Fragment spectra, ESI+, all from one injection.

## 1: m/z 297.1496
175.039, 100 (C10H7O3+);
297.147, 34 (C19H21O3+ precursor);
194.060, 10;
279.205, 10;
95.012, 10 (C5H3O2+);
295.131, 9;
260.088, 8;
282.098, 7;
134.064, 6;
286.053, 6;
150.088, 6;
232.924, 6;
275.260, 6;
295.112, 6
Annotation: Composition C19H21O3+; not identified further. A better scan would help confirm this. Observed at 4.8 min.

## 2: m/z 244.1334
188.071, 100 (C11H10NO2+);
244.134, 78 (C15H18NO2+ precursor);
188.045, 21;
189.054, 20;
131.052, 15;
229.086, 15;
113.060, 10 (C6H9O2+);
124.035, 9;
135.062, 8;
171.044, 8 (C11H7O2+);
188.977, 7;
228.075, 7;
145.060, 6;
230.063, 6
Annotation: C15H18NO2+; most likely C15H17NO2 as [M+H]+. No structure assigned. Observed at 4.9 min.

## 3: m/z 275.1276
229.086, 100 (C14H13O3+);
231.102, 76 (C14H15O3+);
189.055, 63 (C11H9O3+);
230.078, 26;
213.053, 21 (C13H9O3+);
232.103, 20;
251.978, 19;
214.059, 18;
205.053, 18;
201.083, 17;
133.069, 15;
210.955, 14;
250.939, 14;
195.914, 12
Annotation: Ion formula probably C16H19O4+. Observed at 4.9 min.

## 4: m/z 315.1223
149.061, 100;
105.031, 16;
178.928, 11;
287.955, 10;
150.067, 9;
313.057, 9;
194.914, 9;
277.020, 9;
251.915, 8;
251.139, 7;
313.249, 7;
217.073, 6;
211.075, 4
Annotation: [M+H]+ of C18H18O5, probably Diethylene glycol dibenzoate, O=C(OCCOCCOC(=O)c1ccccc1)c1ccccc1. Observed at 4.9 min.

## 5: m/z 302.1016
302.101, 100 (C16H16NO5+ precursor);
287.078, 44;
244.059, 10 (C13H10NO4+);
288.081, 8;
286.074, 7;
272.056, 6 (C14H10NO5+);
241.077, 4;
259.084, 3;
270.081, 3;
199.153, 2;
271.043, 2;
245.061, 2;
272.934, 2;
283.167, 2
Annotation: Composition C16H16NO5+; not identified further. Likely class: Quinolines and derivatives. A better scan would help confirm this. Observed at 5.0 min.
Possible structures for C16H15NO5 [M+H]+ (probability): Citrusinine I, COc1cc(O)c2c(=O)c3cccc(O)c3n(C)c2c1OC: 0.22; 1,5-dihydroxy-2,3-dimethoxy-10-methyl-9-acridone, COc1cc2c(c(O)c1OC)c(=O)c1cccc(O)c1n2C: 0.12; Citpressine I, COc1cc(O)c2c(=O)c3ccc(O)c(OC)c3n(C)c2c1: 0.05; something else: 0.61

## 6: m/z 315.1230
149.060, 100 (C9H9O2+);
150.065, 40;
250.931, 20;
203.071, 11 (C12H11O3+);
254.990, 10;
270.117, 10;
272.892, 8;
297.023, 7;
186.902, 7;
246.092, 7;
261.104, 7;
294.968, 7;
211.188, 6;
204.932, 6
Annotation: Ion formula probably C18H19O5+. Observed at 5.0 min.

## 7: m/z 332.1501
149.059, 100 (C9H9O2+);
150.059, 15;
330.187, 12;
106.031, 10;
317.091, 10;
316.903, 9;
120.982, 9;
293.070, 7;
207.100, 7 (C12H15O3+);
303.113, 7;
266.250, 7;
273.014, 7;
123.117, 6 (C9H15+);
325.866, 6
Annotation: Composition C18H22NO5+; not identified further. A better scan would help confirm this. Observed at 5.0 min.

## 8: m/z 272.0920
272.092, 100 (C15H14NO4+ precursor);
257.067, 32;
258.070, 7;
214.050, 5 (C12H8NO3+);
229.070, 3;
185.051, 2;
199.065, 2;
240.065, 2 (C14H10NO3+);
186.052, 1;
188.199, 1;
259.069, 1;
205.895, 1;
228.958, 1;
230.075, 1
Annotation: Composition C15H14NO4+; not identified further. A better scan would help confirm this. Observed at 5.0 min.

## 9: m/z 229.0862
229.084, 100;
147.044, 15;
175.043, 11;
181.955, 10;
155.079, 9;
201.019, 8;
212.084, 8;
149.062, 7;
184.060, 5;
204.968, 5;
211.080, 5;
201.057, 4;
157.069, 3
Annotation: C14H13O3+; most likely C14H12O3 as [M+H]+. No structure assigned. Observed at 5.0 min.

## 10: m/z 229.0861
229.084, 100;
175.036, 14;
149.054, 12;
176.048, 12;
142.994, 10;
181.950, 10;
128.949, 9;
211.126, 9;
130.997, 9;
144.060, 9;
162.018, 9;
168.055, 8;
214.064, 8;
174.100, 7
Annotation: Ion formula probably C14H13O3+. Observed at 5.0 min.

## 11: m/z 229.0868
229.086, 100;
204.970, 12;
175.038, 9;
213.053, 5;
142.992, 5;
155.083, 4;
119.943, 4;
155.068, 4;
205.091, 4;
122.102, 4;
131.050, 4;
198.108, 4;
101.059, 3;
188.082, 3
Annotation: Ion formula probably C14H13O3+. Observed at 5.1 min.

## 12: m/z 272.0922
272.092, 100 (C15H14NO4+ precursor);
257.068, 38;
214.051, 10 (C12H8NO3+);
229.077, 7;
200.067, 7;
228.064, 6 (C13H10NO3+);
242.043, 6 (C13H8NO4+);
169.057, 3;
196.033, 3;
226.052, 3;
270.281, 3;
257.036, 3;
239.051, 3;
242.020, 3
Annotation: C15H14NO4+; most likely C15H13NO4 as [M+H]+. No structure assigned. Observed at 5.1 min.

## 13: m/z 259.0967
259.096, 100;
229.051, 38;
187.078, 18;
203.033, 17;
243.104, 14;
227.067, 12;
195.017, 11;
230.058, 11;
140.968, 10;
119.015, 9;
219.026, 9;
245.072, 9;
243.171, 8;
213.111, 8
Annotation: C15H15O4+; most likely C15H14O4 as [M+H]+. No structure assigned. Observed at 5.1 min.

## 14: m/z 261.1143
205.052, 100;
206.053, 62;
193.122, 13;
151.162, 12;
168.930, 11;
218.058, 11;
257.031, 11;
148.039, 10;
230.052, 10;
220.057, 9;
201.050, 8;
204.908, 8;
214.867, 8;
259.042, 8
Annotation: Composition C15H17O4+; not identified further. A better scan would help confirm this. Observed at 5.1 min.

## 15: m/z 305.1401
259.097, 100 (C15H15O4+);
229.050, 34;
134.062, 14;
303.137, 8;
213.061, 5;
265.020, 4;
280.001, 4;
113.059, 4 (C6H9O2+);
227.081, 4;
260.089, 4;
237.033, 4;
241.085, 4;
303.043, 4;
107.970, 4
Annotation: C17H21O5+; most likely C17H20O5 as [M+H]+. No structure assigned. A better scan would help confirm this. Observed at 5.2 min.

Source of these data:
Sample origin: Citrus sinensis
MS platform: maXis 4G
Preparation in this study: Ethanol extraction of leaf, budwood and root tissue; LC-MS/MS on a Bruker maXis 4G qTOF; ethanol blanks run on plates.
Material: Roots
Setting: orchard grove
Strain: Ruby Red scion
Genotype: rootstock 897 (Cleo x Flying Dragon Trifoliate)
Health: Survivor
Disease rating: 1
Extract: ethanol
Study: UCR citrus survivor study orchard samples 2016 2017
